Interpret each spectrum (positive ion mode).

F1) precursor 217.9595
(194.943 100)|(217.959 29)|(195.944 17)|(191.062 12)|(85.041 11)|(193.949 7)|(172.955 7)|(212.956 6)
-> Likely inorganic or metal-containing ion. Eluted at 0.7 min.

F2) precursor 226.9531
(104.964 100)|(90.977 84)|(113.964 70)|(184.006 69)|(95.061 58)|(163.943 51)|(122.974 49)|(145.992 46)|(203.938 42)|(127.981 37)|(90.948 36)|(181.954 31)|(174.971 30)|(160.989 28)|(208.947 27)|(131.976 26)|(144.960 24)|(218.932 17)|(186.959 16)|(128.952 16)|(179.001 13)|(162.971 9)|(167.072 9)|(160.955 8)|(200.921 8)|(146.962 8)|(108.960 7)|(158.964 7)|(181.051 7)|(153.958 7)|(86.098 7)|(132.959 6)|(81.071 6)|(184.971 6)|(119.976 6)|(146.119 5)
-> Likely inorganic or metal-containing ion. Eluted at 0.7 min.

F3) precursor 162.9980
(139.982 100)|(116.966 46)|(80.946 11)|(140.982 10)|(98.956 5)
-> Likely inorganic or metal-containing ion. Eluted at 0.7 min.

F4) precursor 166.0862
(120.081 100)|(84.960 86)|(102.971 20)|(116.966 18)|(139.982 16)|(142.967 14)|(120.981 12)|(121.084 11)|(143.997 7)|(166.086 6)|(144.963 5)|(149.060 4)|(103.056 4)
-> [M+H]+ of C9H11NO2, probably Phenylalanine, NC(Cc1ccccc1)C(=O)O. Much of the strong signal is not assigned to this ion. Eluted at 0.7 min.

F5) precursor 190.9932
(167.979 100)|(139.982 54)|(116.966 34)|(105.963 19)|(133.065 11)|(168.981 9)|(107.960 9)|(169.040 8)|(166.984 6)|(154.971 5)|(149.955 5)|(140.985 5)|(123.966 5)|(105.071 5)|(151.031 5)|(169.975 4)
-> Likely inorganic or metal-containing ion. Eluted at 0.7 min.

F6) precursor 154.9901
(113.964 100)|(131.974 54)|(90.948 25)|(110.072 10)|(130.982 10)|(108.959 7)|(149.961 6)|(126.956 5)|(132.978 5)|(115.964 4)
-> Likely inorganic or metal-containing ion. Eluted at 0.7 min.

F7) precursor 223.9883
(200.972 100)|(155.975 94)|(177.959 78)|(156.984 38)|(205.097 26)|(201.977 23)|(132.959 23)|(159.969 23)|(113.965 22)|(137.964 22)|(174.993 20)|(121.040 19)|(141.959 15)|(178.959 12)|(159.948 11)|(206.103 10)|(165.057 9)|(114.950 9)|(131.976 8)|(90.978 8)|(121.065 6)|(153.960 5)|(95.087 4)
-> Likely inorganic or metal-containing ion. Eluted at 0.7 min.

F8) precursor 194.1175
(194.118 100) = precursor|(135.044 49) = C8H7O2+ loss of C3H9N|(89.060 16)|(170.973 12)|(113.964 7)|(149.962 6)|(133.086 6)|(107.051 5)|(109.960 5)|(172.977 5)|(188.924 5)|(141.970 4)|(172.955 4)|(142.980 4)|(131.976 4)|(136.049 4)|(167.974 3)|(125.966 3)|(126.974 3)|(131.952 3)|(172.991 2)
-> Ion formula probably C11H16NO2+. Eluted at 0.7 min.
Candidates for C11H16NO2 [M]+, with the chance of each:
- (4-carboxyphenyl)methyl-trimethylazanium, C[N+](C)(C)Cc1ccc(C(=O)O)cc1, p=0.12
- none of these, p=0.88

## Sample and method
Sample origin: Homo sapiens
Mass spectrometer: Q Exactive
Preparation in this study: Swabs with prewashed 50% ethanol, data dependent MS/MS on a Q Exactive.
Material: skin or object surface swab
Extract: 50% ethanol swab
Data set: MS Group 4 Person 4.1 through 4.4
Repository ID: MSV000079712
